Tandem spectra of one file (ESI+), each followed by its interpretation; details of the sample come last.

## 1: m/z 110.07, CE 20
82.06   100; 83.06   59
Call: Ion formula C5H8N3+; adduct and structure open. This scan alone may not settle the call. RT 12.1 min.

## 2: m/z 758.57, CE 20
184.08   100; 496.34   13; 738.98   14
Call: Tentative composition C42H81NO8P+. RT 6.9 min.

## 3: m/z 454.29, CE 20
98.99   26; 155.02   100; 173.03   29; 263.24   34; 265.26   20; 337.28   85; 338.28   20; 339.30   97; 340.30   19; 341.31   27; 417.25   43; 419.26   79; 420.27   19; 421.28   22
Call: Tentative composition C21H45NO7P+. This scan alone may not settle the call. RT 6.8 min.

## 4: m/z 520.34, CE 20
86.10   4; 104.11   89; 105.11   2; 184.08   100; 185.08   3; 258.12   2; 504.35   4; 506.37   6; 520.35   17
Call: Ion formula C26H51NO7P+; adduct and structure open. This scan alone may not settle the call. RT 7.5 min.

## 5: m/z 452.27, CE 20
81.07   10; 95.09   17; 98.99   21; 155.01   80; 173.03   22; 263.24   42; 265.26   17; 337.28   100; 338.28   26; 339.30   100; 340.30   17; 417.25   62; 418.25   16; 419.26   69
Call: Tentative composition C21H43NO7P+. Another ion of the same compound would help confirm this. RT 7.6 min.

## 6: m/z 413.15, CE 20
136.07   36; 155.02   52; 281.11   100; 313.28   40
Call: Tentatively N6-Threonylcarbamoyladenosine, CC(O)C(NC(=O)Nc1ncnc2c1ncn2C1OC(CO)C(O)C1O)C(=O)O (C15H20N6O8, [M+H]+). RT 7.9 min.
Ranked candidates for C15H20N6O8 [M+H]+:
  N6-Threonylcarbamoyladenosine, CC(O)C(NC(=O)Nc1ncnc2c1ncn2C1OC(CO)C(O)C1O)C(=O)O, p=0.65
  other, p=0.35

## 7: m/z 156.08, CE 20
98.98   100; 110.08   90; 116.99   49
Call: Ion formula C6H10N3O2+; adduct and structure open. This scan alone may not settle the call. RT 11.1 min.

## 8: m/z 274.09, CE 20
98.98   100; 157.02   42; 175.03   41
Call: Ion formula C9H17NNaO7+; adduct and structure open. Another ion of the same compound would help confirm this. RT 11.0 min.

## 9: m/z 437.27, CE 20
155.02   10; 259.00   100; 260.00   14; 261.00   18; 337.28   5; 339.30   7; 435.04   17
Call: Tentative composition C21H42O7P+. This scan alone may not settle the call. RT 7.3 min.

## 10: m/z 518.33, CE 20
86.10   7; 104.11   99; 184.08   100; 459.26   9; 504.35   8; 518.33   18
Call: Ion C26H49NO7P+, likely [M+H]+ of C26H48NO7P; structure open. Class: Glycerophospholipids. This scan alone may not settle the call. RT 7.8 min.

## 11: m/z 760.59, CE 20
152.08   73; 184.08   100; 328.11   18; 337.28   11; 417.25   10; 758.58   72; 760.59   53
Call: Ion C42H83NO8P+, likely [M+H]+ of C42H82NO8P; structure open. This scan alone may not settle the call. RT 8.8 min.

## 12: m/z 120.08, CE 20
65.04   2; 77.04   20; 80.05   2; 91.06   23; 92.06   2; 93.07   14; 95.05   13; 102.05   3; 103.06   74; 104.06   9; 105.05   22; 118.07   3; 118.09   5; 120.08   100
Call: Tentative composition C5H14NS+. Another ion of the same compound would help confirm this. RT 8.9 min.

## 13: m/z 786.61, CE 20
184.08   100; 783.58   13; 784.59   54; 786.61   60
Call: Ion formula C44H85NO8P+; adduct and structure open. This scan alone may not settle the call. RT 9.3 min.

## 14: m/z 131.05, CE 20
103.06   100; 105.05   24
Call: Tentative composition C6H11OS+. This scan alone may not settle the call. RT 8.9 min.
Ranked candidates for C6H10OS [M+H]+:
  3-propan-2-ylthietan-2-one, CC(C)C1CSC1=O, p=0.08
  3,3-dimethyl-2-sulfanylidenebutanal, CC(C)(C)C(=S)C=O, p=0.03
  3-methyl-1-methylsulfanylbut-3-en-2-one, C=C(C)C(=O)CSC, p=0.03
  other, p=0.86

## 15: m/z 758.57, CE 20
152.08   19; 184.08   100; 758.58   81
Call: Ion formula C42H81NO8P+; adduct and structure open. This scan alone may not settle the call. RT 8.9 min.

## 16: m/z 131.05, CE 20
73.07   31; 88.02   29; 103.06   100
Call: Tentative composition C6H11OS+. RT 8.9 min.
Ranked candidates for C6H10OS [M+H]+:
  3-propan-2-ylthietan-2-one, CC(C)C1CSC1=O, p=0.11
  3,3-dimethyl-2-sulfanylidenebutanal, CC(C)(C)C(=S)C=O, p=0.04
  3-methyl-1-methylsulfanylbut-3-en-2-one, C=C(C)C(=O)CSC, p=0.04
  other, p=0.81

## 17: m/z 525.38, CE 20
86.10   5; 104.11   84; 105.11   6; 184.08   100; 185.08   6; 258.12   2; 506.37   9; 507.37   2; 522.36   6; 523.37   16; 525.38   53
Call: Ion formula C26H55NO7P+; adduct and structure open. Class: Glycerophospholipids. The selected precursor is its M+1 isotope peak. RT 7.4 min.

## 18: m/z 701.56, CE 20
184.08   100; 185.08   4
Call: Ion C39H78N2O6P+, likely [M+H]+ of C39H77N2O6P; structure open. This scan alone may not settle the call. RT 7.7 min.

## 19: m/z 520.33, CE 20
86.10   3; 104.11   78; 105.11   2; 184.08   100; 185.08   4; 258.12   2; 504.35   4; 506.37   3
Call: Ion formula C26H49NO7P+; adduct and structure open. The selected precursor is its M+2 isotope peak. RT 6.6 min.

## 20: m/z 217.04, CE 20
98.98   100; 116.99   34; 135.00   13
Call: Likely inorganic or metal-containing ion. RT 11.1 min.

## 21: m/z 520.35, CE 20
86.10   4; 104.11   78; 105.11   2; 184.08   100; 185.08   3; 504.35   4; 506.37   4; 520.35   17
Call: Ion formula C26H51NO7P+; adduct and structure open. This scan alone may not settle the call. RT 6.8 min.

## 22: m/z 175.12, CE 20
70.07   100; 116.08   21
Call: Tentative composition C6H15N4O2+. This scan alone may not settle the call. RT 16.7 min.

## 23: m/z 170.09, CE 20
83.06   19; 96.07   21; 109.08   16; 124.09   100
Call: Tentative composition C7H12N3O2+. This scan alone may not settle the call. RT 11.0 min.

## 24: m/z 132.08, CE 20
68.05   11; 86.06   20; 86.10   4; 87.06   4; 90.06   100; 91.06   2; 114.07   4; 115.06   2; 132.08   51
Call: Tentative composition C9H10N+. This spectrum alone may not be enough to confirm it. RT 9.6 min.

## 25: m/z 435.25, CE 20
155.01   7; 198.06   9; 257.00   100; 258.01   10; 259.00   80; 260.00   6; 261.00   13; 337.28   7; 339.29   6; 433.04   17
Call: Tentative composition C21H40O7P+. This scan alone may not settle the call. RT 7.4 min.

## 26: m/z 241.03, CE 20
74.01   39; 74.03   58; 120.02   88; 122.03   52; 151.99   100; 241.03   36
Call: Likely Cystine, NC(CSSCC(N)C(=O)O)C(=O)O (C6H12N2O4S2, [M+H]+). Class: Carboxylic acids and derivatives. This scan alone may not settle the call. RT 12.0 min.
Ranked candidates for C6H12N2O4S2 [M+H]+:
  Cystine, NC(CSSCC(N)C(=O)O)C(=O)O, p=0.83
  other, p=0.17

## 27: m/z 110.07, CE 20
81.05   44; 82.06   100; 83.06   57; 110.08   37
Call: Tentative composition C5H8N3+. This scan alone may not settle the call. RT 12.3 min.

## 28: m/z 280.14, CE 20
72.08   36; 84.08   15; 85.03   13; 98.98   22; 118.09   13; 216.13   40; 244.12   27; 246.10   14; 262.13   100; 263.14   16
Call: Ion formula C11H22NO7+; adduct and structure open. This scan alone may not settle the call. RT 11.0 min.

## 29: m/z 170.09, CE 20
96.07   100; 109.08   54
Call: Tentative composition C7H12N3O2+. This scan alone may not settle the call. RT 14.1 min.

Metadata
Source: Homo sapiens
Instrument: Bruker Impact II QqTOF
This injection: clinical group: compensated NAFLD-related cirrhosis; method: HILIC; SeQuant ZIC-pHILIC Column; Bruker Impact II QqTOF; material: serum; chromatography: HILIC; SeQuant ZIC-pHILIC Column
Title: Cirrhosis-related metabolomics study
Accession: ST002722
